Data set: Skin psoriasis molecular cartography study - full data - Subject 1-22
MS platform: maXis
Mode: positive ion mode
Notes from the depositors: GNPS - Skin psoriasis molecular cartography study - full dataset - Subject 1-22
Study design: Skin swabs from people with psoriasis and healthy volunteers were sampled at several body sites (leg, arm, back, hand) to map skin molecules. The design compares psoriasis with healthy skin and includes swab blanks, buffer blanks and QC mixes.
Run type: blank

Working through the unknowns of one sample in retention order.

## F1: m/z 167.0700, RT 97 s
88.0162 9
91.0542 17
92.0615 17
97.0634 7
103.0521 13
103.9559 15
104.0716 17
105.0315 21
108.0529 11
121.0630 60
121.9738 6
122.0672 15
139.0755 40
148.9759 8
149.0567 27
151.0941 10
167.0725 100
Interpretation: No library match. No confident formula. Mass differences fit CO to 139.0755. Fragments with one fitting formula: 104.0716 C4H10NO2+, 91.0542 C7H7+. Often a marker: 91.0542 (benzyl or tropylium); isomers are possible.

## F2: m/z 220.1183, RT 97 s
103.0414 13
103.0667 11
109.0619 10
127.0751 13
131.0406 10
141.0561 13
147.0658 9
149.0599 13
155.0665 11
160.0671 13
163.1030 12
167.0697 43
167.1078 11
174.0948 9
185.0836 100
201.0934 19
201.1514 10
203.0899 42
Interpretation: Tentative composition C9H18NO5+.

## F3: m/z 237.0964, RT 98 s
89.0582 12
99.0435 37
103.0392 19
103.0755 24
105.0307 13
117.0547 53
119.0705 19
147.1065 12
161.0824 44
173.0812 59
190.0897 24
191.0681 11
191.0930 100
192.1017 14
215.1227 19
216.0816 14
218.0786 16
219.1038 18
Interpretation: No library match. Tentative formulas, best first: C10H13N4O3+ (score 0.41, explains 71%). Mass differences fit CH2O2 + H2O to 173.0812. Fragments with one fitting formula: 119.0705 C5H11O3+, 117.0547 C5H9O3+, 103.0392 C4H7O3+.

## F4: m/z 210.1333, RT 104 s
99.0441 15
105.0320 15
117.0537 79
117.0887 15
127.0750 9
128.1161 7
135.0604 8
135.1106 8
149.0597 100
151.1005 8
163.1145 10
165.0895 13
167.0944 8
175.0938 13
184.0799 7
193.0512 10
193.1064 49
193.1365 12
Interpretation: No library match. No confident formula. Mass differences fit NH3 to 193.1064.

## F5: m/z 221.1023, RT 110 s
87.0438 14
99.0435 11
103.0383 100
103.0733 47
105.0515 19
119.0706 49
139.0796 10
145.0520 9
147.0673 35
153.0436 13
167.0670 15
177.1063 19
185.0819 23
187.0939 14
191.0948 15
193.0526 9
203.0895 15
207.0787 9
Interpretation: C9H17O6+; most likely C9H16O6 as [M+H]+. No structure assigned.

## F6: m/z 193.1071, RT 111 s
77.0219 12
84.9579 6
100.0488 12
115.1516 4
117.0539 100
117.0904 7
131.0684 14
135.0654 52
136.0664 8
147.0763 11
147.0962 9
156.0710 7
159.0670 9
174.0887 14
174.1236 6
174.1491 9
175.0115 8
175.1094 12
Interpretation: Tentative composition C8H17O5+.
Assigned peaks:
- 117.0539 C5H9O3+ (C3H8O2 lost)
- 117.0904 C6H13O2+ (C2H4O3 lost)
- 135.0654 C5H11O4+ (C3H6O lost)
Candidates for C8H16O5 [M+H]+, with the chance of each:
- 2-[2-(2-Methoxyethoxy)ethoxy]-1,3-dioxolane, COCCOCCOC1OCCO1: 0.10
- 2-[1-(1-hydroxypropan-2-yloxy)propan-2-yloxy]acetic acid, CC(CO)OCC(C)OCC(=O)O: 0.07
- not listed: 0.83

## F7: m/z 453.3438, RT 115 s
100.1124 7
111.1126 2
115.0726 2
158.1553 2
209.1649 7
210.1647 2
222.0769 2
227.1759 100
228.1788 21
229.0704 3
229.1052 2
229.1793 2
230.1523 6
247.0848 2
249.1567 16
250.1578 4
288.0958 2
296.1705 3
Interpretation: Tentative composition C24H45N4O4+.
Assigned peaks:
- 100.1124 C6H14N+
- 209.1649 C12H21N2O+
- 227.1759 C12H23N2O2+
- 249.1567 C9H21N4O4+

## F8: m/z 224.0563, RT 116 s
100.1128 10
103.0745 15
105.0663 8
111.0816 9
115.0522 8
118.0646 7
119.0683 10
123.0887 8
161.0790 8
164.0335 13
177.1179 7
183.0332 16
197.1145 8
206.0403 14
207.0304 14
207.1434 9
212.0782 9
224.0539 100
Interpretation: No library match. No confident formula. Mass differences fit NH3 to 207.0304. Fragments with one fitting formula: 118.0646 C8H8N+.

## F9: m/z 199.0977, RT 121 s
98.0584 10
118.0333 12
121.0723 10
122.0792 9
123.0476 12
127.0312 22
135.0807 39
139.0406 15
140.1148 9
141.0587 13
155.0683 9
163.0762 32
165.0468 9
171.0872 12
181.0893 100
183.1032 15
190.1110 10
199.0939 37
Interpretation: Tentative composition C10H15O4+.

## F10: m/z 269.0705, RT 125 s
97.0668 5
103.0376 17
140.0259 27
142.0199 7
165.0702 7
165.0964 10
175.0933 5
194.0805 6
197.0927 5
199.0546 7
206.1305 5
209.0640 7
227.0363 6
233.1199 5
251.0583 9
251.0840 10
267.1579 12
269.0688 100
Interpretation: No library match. No confident formula.

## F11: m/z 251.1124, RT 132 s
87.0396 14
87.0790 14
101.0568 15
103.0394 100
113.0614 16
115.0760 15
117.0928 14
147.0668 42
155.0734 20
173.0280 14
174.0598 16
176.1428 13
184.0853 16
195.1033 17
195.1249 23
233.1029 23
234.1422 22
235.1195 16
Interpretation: Tentative composition C10H19O7+. Another ion of the same compound would help confirm this.

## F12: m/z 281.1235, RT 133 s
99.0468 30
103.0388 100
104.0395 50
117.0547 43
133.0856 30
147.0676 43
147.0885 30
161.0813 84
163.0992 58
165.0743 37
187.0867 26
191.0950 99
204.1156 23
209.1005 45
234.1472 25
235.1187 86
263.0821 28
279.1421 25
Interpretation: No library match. Tentative formulas, best first: C12H17N4O4+ (score 0.23, explains 63%). Mass differences fit CH2O2 to 235.1187. Fragments with one fitting formula: 117.0547 C5H9O3+, 103.0388 C4H7O3+.

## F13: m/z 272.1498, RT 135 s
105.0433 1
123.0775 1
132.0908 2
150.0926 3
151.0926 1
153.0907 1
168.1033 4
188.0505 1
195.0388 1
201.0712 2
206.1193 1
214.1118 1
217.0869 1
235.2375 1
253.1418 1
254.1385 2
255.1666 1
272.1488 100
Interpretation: Tentative composition C13H22NO5+. A better scan would help confirm this.

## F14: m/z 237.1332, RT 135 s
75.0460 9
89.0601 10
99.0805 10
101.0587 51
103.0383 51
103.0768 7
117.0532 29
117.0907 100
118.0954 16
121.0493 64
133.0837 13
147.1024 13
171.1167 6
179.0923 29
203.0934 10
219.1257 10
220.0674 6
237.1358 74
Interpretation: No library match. Tentative formulas, best first: C10H21O6+ (score 0.91, explains 56%). If right, neutral C10H20O6, [M+H]+. Under C10H21O6+: fragments: 179.0923 C7H15O5+, 147.1024 C7H15O3+, 121.0493 C4H9O4+, 117.0907 C6H13O2+, 103.0383 C4H7O3+, 101.0587 C5H9O2+, 99.0805 C6H11O+, 89.0601 C4H9O2+.

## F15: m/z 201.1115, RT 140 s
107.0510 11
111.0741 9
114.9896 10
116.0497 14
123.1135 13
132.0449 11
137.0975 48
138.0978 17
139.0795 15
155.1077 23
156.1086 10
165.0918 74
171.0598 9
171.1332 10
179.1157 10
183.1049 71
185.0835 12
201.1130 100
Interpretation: C10H17O4+; most likely C10H16O4 as [M+H]+. No structure assigned.

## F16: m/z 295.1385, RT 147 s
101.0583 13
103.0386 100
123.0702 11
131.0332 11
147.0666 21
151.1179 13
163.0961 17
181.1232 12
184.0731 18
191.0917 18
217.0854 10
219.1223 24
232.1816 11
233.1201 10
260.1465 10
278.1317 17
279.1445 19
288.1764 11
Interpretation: Tentative composition C12H23O8+.
Assigned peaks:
- 103.0386 C4H7O3+
- 131.0332 C5H7O4+
- 163.0961 C7H15O4+
- 181.1232 C11H17O2+
- 184.0731 C9H12O4+•
- 191.0917 C8H15O5+
- 219.1223 C10H19O5+ (C2H4O3 lost)

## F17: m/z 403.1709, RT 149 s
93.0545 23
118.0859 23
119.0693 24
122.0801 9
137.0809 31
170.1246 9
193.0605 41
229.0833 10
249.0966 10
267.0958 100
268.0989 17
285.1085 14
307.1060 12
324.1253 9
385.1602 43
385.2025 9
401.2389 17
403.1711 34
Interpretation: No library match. No confident formula. Mass differences fit H2O to 385.1602. Fragments with one fitting formula: 122.0801 C4H12NO3+, 119.0693 C5H11O3+, 118.0859 C5H12NO2+, 93.0545 C3H9O3+.

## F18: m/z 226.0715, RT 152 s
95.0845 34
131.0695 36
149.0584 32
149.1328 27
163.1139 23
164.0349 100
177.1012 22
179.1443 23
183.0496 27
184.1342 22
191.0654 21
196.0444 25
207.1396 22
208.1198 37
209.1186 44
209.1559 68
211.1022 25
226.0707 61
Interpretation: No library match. No confident formula.

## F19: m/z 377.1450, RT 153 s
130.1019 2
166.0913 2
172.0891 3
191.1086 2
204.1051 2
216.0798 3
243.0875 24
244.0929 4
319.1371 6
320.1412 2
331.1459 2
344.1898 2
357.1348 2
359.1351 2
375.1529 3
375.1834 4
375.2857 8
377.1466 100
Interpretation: [M+H]+ of C17H20N4O6; best candidate, uncertain: Riboflavin, Cc1cc2nc3c(=O)[nH]c(=O)nc-3n(CC(O)C(O)C(O)CO)c2cc1C. Likely class: Pteridines and derivatives.
Assigned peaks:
- 172.0891 C12H12O+•
- 216.0798 C16H10N+
- 359.1351 C17H19N4O5+ (H2O lost)
- 377.1466 C17H21N4O6+ precursor
Candidates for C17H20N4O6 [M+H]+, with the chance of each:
- Riboflavin, Cc1cc2nc3c(=O)[nH]c(=O)nc-3n(CC(O)C(O)C(O)CO)c2cc1C: 0.62
- Cc1ccc2c(nc3c(=O)[nH]c(=O)nc-3n2CC(O)C(O)C(O)CO)c1C: 0.13
- Cc1ccc2nc3c(=O)[nH]c(=O)nc-3n(CC(O)C(O)C(O)CO)c2c1C: 0.04
- not listed: 0.21

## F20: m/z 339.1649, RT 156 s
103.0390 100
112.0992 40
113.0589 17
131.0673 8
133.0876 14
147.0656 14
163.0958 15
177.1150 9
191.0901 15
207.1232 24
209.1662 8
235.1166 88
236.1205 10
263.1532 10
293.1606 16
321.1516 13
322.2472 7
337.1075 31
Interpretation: C14H27O9+; most likely C14H26O9 as [M+H]+. No structure assigned.
Assigned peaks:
- 103.0390 C4H7O3+
- 113.0589 C6H9O2+
- 147.0656 C6H11O4+
- 163.0958 C7H15O4+
- 191.0901 C8H15O5+
- 207.1232 C9H19O5+
- 235.1166 C10H19O6+
- 293.1606 C13H25O7+ (CH2O2 lost)
- 321.1516 C14H25O8+ (H2O lost)

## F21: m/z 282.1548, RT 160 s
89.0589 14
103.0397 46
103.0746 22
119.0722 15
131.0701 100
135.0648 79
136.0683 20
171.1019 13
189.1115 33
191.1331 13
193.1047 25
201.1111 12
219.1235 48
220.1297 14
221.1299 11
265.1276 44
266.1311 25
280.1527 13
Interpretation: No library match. Tentative formulas, best first: C11H24NO7+ (score 0.83, explains 72%). Under C11H24NO7+: main product ions: 265.1276 C11H21O7+, 219.1235 C10H19O5+, 201.1111 C10H17O4+, 189.1115 C9H17O4+, 171.1019 C9H15O3+, 135.0648 C5H11O4+, 131.0701 C6H11O3+, 103.0746 C5H11O2+, 103.0397 C4H7O3+, 89.0589 C4H9O2+. Mass differences fit NH3 to 265.1276.

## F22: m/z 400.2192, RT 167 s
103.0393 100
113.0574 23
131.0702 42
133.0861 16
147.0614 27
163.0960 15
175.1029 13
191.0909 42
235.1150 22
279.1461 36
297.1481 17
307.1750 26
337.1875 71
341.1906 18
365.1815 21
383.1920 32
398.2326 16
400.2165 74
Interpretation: Tentative composition C16H34NO10+.
Assigned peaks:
- 103.0393 C4H7O3+
- 131.0702 C6H11O3+
- 133.0861 C6H13O3+
- 163.0960 C7H15O4+
- 191.0909 C8H15O5+
- 279.1461 C15H21NO4+•
- 307.1750 C14H27O7+ (C2H7NO3 lost)
- 337.1875 C15H29O8+ (CH5NO2 lost)
- 365.1815 C16H29O9+ (H2O + NH3 lost)
- 383.1920 C16H31O10+ (NH3 lost)
- 400.2165 C16H34NO10+ precursor

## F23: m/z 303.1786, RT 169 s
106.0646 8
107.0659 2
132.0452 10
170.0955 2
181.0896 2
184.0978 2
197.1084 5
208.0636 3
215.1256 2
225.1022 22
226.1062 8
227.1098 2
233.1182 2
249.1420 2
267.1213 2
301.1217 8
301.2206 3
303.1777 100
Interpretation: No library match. No confident formula. Fragments with one fitting formula: 106.0646 C7H8N+.

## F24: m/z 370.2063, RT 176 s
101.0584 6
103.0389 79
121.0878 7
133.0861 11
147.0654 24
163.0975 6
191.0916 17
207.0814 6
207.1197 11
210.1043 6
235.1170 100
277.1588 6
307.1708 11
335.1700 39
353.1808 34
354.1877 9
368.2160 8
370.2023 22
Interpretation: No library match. Tentative formulas, best first: C15H32NO9+ (score 0.73, explains 72%). If right, neutral C15H28O9, [M+NH4]+. Under C15H32NO9+: peaks explained: 353.1808 C15H29O9+, 335.1700 C15H27O8+, 235.1170 C10H19O6+, 191.0916 C8H15O5+, 163.0975 C7H15O4+, 147.0654 C6H11O4+, 133.0861 C6H13O3+, 103.0389 C4H7O3+, 101.0584 C5H9O2+. Mass differences fit NH3 to 353.1808, H2O + NH3 to 335.1700.

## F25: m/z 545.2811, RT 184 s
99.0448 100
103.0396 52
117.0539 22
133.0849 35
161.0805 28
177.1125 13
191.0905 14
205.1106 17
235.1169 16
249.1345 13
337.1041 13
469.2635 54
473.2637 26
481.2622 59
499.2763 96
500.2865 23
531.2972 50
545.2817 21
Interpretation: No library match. No confident formula. Mass differences fit CH2O2 to 499.2763, CH2O2 + H2O to 481.2622. Fragments with one fitting formula: 117.0539 C5H9O3+, 103.0396 C4H7O3+, 99.0448 C5H7O2+.
